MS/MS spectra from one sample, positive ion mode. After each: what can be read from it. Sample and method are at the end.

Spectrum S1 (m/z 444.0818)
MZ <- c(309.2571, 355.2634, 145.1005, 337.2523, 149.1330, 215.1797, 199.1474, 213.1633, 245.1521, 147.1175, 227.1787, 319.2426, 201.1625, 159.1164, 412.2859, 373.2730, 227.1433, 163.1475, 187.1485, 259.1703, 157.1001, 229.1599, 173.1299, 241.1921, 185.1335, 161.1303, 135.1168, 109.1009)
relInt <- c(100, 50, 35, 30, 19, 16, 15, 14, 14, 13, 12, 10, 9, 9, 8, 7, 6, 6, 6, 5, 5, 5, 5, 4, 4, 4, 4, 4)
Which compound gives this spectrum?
Composition C20H20ClNNaO7+; not identified further. This ion alone may not settle the call. Much of the strong signal is not assigned to this ion. Elutes at 301 s.

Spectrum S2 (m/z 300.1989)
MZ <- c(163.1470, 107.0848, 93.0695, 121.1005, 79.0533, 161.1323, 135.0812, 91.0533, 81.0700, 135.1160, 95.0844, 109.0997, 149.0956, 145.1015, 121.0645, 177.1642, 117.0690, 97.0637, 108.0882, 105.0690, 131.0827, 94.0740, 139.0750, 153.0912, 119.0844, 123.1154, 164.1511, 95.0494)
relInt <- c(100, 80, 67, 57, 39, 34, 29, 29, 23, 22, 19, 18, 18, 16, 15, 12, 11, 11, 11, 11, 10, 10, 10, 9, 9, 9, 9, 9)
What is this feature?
Best ion formula, uncertain: C16H30NO2S+. (p = 0.65). Elutes at 303 s.
Assigned peaks: 163.1470 C12H19+ (C4H11NO2S lost); 161.1323 C12H17+ (C4H13NO2S lost); 153.0912 C9H13O2+ (C7H17NS lost); 149.0956 C10H13O+ (C6H17NOS lost); 145.1015 C11H13+ (C5H17NO2S lost); 139.0750 C8H11O2+ (C8H19NS lost); 135.1160 C10H15+ (C6H15NO2S lost); 123.1154 C9H15+ (C7H15NO2S lost); 121.1005 C9H13+ (C7H17NO2S lost); 121.0645 C8H9O+ (C8H21NOS lost); 119.0844 C9H11+ (C7H19NO2S lost); 117.0690 C9H9+ (C7H21NO2S lost); 109.0997 C8H13+ (C8H17NO2S lost); 107.0848 C8H11+ (C8H19NO2S lost); 105.0690 C8H9+ (C8H21NO2S lost); 97.0637 C6H9O+; 95.0844 C7H11+; 95.0494 C6H7O+; 93.0695 C7H9+; 91.0533 C7H7+; 81.0700 C6H9+; 79.0533 C6H7+

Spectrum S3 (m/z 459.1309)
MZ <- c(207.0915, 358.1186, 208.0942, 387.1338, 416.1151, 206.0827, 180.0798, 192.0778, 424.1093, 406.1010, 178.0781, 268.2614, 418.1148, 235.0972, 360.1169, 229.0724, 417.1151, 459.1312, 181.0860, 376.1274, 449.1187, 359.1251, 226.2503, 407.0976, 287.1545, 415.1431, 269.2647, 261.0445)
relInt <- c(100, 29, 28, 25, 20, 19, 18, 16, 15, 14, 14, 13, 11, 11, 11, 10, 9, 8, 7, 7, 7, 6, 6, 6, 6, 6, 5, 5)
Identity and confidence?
Likely Losartan carboxylic acid, CCCCc1nc(Cl)c(C(=O)O)n1Cc1ccc(-c2ccccc2-c2nn[nH]n2)cc1 (C22H21ClN6O2, [M+Na]+). (p = 0.84). Elutes at 306 s.
Assigned peaks: 459.1312 precursor; 418.1148 C21H20ClN4NaO2+•; 407.0976 C18H17ClN6NaO2+ (C4H4 lost); 406.1010 C19H18ClN5NaO2+ (C3H3N lost); 387.1338 C21H21ClN4Na+ (CN2O2 lost); 376.1274 C19H20ClN5Na+ (C3HNO2 lost); 180.0798 C13H10N+
Candidates for C22H21ClN6O2 [M+Na]+, with the chance of each: Losartan carboxylic acid, CCCCc1nc(Cl)c(C(=O)O)n1Cc1ccc(-c2ccccc2-c2nn[nH]n2)cc1 (0.84); CCCCc1nc(Cl)c(C(=O)O)n1C(c1ccccc1)c1ccccc1-c1nn[nH]n1 (0.05); something else (0.11)

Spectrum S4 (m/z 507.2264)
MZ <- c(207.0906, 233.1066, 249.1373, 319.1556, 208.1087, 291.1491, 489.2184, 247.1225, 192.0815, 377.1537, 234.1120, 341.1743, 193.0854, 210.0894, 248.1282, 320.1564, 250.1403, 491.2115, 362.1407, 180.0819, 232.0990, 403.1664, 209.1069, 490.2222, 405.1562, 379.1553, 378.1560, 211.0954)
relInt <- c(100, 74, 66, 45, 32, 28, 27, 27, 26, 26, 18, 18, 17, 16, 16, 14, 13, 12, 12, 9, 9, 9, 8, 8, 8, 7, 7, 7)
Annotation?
C27H32ClN6O2+; most likely C27H31ClN6O2 as [M+H]+. No structure assigned. (p = 0.78). Elutes at 313 s.
Assigned peaks: 405.1562 C22H22ClN6+ (C5H10O2 lost); 403.1664 C24H24ClN4+ (C3H8N2O2 lost); 377.1537 C24H24ClNO+•; 362.1407 C22H21ClN3+ (C5H11N3O2 lost); 341.1743 C22H21N4+ (C5H11ClN2O2 lost); 319.1556 C18H24ClN2O+ (C9H8N4O lost); 249.1373 C17H17N2+; 233.1066 C16H13N2+; 209.1069 C14H13N2+; 208.1087 C9H19ClNO2+; 207.0906 C14H11N2+

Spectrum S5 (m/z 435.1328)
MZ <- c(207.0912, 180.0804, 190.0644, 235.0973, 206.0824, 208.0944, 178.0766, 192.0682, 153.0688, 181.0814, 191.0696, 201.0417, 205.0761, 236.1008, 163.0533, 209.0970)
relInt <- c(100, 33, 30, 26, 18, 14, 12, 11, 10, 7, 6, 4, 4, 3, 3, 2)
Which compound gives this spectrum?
C22H20ClN6O2+; most likely C22H19ClN6O2 as [M+H]+. No structure assigned. (p = 0.81). Elutes at 316 s.
Assigned peaks: 207.0912 C14H11N2+; 206.0824 C14H10N2+•; 201.0417 C8H10ClN2O2+; 190.0644 C14H8N+; 180.0804 C13H10N+; 178.0766 C14H10+•; 153.0688 C12H9+

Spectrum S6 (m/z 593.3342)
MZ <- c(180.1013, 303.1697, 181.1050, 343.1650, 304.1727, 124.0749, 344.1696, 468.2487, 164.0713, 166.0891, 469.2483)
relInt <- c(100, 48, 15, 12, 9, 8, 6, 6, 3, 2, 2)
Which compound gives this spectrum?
Tentatively Urobilinogen, CCC1=C(C)C(Cc2[nH]c(Cc3[nH]c(CC4NC(=O)C(C)=C4CC)c(C)c3CCC(=O)O)c(CCC(=O)O)c2C)NC1=O (C33H44N4O6, [M+H]+). (p = 0.65). Elutes at 318 s.
Assigned peaks: 343.1650 C19H23N2O4+; 303.1697 C17H23N2O3+; 180.1013 C10H14NO2+; 124.0749 C7H10NO+
Candidates for C33H44N4O6 [M+H]+, with the chance of each: Urobilinogen, CCC1=C(C)C(Cc2[nH]c(Cc3[nH]c(CC4NC(=O)C(C)=C4CC)c(C)c3CCC(=O)O)c(CCC(=O)O)c2C)NC1=O (0.65); CCC1=C(C)C(Cc2[nH]c(Cc3[nH]c(CC4NC(=O)C(CC)=C4C)c(C)c3CCC(=O)O)c(CCC(=O)O)c2C)NC1=O (0.06); something else (0.29)

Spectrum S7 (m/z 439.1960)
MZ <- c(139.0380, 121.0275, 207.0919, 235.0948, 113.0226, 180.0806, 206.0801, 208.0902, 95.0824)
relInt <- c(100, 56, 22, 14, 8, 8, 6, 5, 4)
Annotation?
Best ion formula, uncertain: C24H23N8O+. This scan alone may not settle the call. Much of the strong signal is not assigned to this ion. Elutes at 324 s.

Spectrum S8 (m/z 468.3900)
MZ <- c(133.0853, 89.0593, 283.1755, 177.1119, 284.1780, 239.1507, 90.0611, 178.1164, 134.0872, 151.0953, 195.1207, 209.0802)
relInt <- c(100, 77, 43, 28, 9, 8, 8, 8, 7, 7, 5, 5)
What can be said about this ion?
C24H54NO7+; most likely C24H50O7 as [M+NH4]+. No structure assigned. Class: Organooxygen compounds. (p = 0.83). Elutes at 426 s.
Assigned peaks: 151.0953 C6H15O4+
Candidates for C24H50O7 [M+NH4]+, with the chance of each: Hexaethylene glycol monododecyl ether, CCCCCCCCCCCCOCCOCCOCCOCCOCCOCCO (0.38); CCCCCCCCCCC(C)OCCOCCOCCOCCOCCOCCO (in silico) (0.05); something else (0.57)

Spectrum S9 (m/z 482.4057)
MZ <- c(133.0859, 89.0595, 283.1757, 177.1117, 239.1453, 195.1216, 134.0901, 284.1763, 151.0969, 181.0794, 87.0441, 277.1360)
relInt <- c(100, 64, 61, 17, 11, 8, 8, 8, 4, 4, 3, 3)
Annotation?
C25H56NO7+; most likely C25H52O7 as [M+NH4]+. No structure assigned. (p = 0.88). Elutes at 448 s.
Assigned peaks: 195.1216 C8H19O5+
Candidates for C25H52O7 [M+NH4]+, with the chance of each: CCCCCCCCCCCCCOCCOCCOCCOCCOCCOCCO (0.27); CCCCCCCCCCCC(C)OCCOCCOCCOCCOCCOCCO (in silico) (0.08); something else (0.65)

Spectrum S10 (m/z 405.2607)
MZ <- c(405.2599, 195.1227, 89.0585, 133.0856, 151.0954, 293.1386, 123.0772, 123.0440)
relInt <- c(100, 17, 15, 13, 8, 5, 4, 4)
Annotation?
By mass alone: 133.0856 C6H13O3+, 123.0440 C7H7O2+, 89.0585 C4H9O2+. Possible markers: 133.0856 (polyethylene glycol unit), 89.0585 (polyethylene glycol unit). Tentative formulas, best first: C22H38NaO5+ 0.13. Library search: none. Elutes at 473 s.

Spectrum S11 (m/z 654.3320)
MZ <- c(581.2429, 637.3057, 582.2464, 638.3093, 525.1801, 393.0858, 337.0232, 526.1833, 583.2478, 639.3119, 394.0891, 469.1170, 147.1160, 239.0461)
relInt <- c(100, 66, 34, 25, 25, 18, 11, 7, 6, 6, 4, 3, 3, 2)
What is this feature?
Best ion formula, uncertain: C33H54NO8P2+. This spectrum alone may not be enough to confirm it. (p = 0.61). Elutes at 487 s.
Assigned peaks: 581.2429 C29H43O8P2+ (C4H11N lost); 525.1801 C25H35O8P2+ (C8H19N lost); 393.0858 C15H23O8P2+
Candidates for C33H50O8P2 [M+NH4]+, with the chance of each: CC(C)(C)c1ccc(OP2(=O)OCC3(CO2)COP(=O)(Oc2ccc(C(C)(C)C)cc2C(C)(C)C)OC3)c(C(C)(C)C)c1 (0.30); something else (0.70)

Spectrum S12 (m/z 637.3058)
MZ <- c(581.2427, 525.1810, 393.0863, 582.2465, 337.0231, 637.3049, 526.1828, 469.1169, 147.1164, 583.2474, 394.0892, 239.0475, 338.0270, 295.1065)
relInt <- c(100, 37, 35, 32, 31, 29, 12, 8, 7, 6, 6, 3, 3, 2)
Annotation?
Best ion formula, uncertain: C33H51O8P2+. (p = 0.58). Elutes at 487 s.
Assigned peaks: 637.3049 precursor; 581.2427 C29H43O8P2+ (C4H8 lost); 469.1169 C21H27O8P2+ (C12H24 lost); 393.0863 C15H23O8P2+; 147.1164 C11H15+
Candidates for C33H50O8P2 [M+H]+, with the chance of each: CC(C)(C)c1ccc(OP2(=O)OCC3(CO2)COP(=O)(Oc2ccc(C(C)(C)C)cc2C(C)(C)C)OC3)c(C(C)(C)C)c1 (0.47); something else (0.53)

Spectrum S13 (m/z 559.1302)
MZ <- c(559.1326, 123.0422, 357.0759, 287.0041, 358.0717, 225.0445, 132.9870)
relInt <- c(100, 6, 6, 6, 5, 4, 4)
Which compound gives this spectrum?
Likely siloxane background ion. This scan alone may not settle the call. (p = 0.93). Elutes at 495 s.

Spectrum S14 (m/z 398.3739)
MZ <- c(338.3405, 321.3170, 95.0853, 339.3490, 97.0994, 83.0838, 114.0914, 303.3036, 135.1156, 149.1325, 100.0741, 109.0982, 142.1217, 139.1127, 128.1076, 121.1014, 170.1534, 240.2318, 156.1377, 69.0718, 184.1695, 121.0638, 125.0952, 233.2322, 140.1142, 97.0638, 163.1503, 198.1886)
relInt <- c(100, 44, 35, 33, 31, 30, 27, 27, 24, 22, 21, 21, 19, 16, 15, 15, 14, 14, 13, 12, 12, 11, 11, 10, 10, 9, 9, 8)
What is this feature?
By mass alone: 170.1534 C10H20NO+, 156.1377 C9H18NO+, 149.1325 C11H17+, 135.1156 C10H15+, 121.1014 C9H13+, 114.0914 C6H12NO+, 95.0853 C7H11+. Formula: undetermined. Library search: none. Elutes at 548 s.

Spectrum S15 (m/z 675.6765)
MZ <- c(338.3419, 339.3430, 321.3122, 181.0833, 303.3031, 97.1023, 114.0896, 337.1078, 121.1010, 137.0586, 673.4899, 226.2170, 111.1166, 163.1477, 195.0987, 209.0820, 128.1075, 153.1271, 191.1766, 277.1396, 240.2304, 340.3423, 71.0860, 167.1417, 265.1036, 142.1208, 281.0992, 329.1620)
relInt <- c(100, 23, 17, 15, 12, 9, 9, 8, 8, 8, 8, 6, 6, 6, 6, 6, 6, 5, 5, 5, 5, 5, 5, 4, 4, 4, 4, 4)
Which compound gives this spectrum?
Best ion formula, uncertain: C44H87N2O2+. (p = 0.50). Elutes at 550 s.
Assigned peaks: 338.3419 C22H44NO+; 321.3122 C22H41O+; 303.3031 C22H39+; 240.2304 C15H30NO+; 167.1417 C11H19O+; 163.1477 C12H19+; 153.1271 C10H17O+; 137.0586 C8H9O2+; 121.1010 C9H13+; 111.1166 C8H15+; 71.0860 C5H11+

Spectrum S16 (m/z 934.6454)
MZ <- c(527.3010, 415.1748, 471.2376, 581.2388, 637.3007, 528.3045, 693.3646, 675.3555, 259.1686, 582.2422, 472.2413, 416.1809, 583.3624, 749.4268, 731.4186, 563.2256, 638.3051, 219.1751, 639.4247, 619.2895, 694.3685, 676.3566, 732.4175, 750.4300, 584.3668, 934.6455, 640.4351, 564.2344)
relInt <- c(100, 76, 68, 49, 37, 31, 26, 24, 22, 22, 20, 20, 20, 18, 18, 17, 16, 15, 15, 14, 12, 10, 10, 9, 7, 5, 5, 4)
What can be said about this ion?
Best ion formula, uncertain: C56H88NO10+. (p = 0.48). Elutes at 565 s.
Assigned peaks: 934.6455 precursor; 640.4351 C42H58NO4+; 637.3007 C36H45O10+; 527.3010 C34H41NO4+•; 415.1748 C23H27O7+; 259.1686 C17H23O2+

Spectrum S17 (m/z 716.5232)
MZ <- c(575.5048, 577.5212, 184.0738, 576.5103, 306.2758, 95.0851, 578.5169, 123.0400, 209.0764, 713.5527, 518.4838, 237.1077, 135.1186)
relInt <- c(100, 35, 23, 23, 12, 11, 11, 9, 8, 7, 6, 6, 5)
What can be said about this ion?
Composition C39H75NO8P+; not identified further. This scan alone may not settle the call. Elutes at 568 s.

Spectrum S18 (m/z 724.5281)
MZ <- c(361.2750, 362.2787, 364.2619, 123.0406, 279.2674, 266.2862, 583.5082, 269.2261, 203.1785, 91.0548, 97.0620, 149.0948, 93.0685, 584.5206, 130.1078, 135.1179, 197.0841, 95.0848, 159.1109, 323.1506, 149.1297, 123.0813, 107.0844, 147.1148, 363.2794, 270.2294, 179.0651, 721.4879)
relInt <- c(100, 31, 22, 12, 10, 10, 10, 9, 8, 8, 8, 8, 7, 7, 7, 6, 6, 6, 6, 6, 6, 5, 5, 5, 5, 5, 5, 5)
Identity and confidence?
A weak lead: PE O-36:5, C41H74NO7P, [M+H]+. (p = 0.52). Elutes at 576 s.
Assigned peaks: 583.5082 C39H67O3+ (C2H8NO4P lost); 364.2619 C25H34NO+; 361.2750 C26H35N+•; 279.2674 C19H35O+; 269.2261 C20H29+; 203.1785 C15H23+; 149.0948 C10H13O+; 107.0844 C8H11+; 95.0848 C7H11+; 93.0685 C7H9+; 91.0548 C7H7+

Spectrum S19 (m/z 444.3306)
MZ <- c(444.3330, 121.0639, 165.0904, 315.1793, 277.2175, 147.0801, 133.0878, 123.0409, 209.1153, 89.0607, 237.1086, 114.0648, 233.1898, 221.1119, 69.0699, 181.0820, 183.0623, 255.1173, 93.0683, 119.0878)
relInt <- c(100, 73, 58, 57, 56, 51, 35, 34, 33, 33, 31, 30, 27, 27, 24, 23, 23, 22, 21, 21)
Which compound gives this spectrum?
Best ion formula, uncertain: C24H46NO6+. (p = 0.55). Elutes at 587 s.
Assigned peaks: 444.3330 precursor; 315.1793 C16H27O6+ (C8H19N lost); 233.1898 C16H25O+; 209.1153 C12H17O3+; 165.0904 C10H13O2+; 147.0801 C10H11O+; 121.0639 C8H9O+; 69.0699 C5H9+

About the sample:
Sample origin: Homo sapiens
MS platform: maXis
Treatment: flash freeze
Material: urine
Dataset: Urine Storage Study 5.16.22
Keywords: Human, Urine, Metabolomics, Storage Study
